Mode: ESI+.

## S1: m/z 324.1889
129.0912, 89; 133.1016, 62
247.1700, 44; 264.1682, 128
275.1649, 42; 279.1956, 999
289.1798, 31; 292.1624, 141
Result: C18H27O5+; most likely C18H26O5 as [M+H]+. No structure assigned. The selected precursor is its M+1 isotope peak. RT = 10.2 min

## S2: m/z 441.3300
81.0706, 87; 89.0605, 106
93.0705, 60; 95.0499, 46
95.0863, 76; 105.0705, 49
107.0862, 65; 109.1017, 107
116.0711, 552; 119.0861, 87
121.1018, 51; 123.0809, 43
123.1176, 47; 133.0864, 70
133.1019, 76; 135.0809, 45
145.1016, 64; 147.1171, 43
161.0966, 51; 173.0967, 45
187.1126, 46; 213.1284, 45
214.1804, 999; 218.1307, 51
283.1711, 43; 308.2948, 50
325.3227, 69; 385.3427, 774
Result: Small ions: 145.1016 C11H13+, 133.1019 C10H13+, 133.0864 C6H13O3+, 121.1018 C9H13+, 119.0861 C9H11+, 116.0711 C5H10NO2+, 109.1017 C8H13+, 107.0862 C8H11+, 95.0863 C7H11+, 93.0705 C7H9+, 89.0605 C4H9O2+, 81.0706 C6H9+. RT = 10.5 min

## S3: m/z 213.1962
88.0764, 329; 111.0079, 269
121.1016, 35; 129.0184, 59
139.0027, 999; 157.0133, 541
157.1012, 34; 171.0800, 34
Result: Small ions: 88.0764 C4H10NO+. RT = 10.7 min

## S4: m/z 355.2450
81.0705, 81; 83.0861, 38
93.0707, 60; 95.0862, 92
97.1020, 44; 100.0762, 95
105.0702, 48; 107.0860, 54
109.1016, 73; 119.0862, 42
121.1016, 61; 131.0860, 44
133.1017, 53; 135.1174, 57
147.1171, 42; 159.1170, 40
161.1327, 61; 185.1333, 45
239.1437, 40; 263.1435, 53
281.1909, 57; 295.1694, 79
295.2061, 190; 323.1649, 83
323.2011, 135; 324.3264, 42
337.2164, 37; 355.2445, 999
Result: Best ion formula, uncertain: C18H36NaO5+. This ion alone may not settle the call. RT = 10.8 min

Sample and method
Source given for the study: environmental samples
MS platform: Q Exactive
Study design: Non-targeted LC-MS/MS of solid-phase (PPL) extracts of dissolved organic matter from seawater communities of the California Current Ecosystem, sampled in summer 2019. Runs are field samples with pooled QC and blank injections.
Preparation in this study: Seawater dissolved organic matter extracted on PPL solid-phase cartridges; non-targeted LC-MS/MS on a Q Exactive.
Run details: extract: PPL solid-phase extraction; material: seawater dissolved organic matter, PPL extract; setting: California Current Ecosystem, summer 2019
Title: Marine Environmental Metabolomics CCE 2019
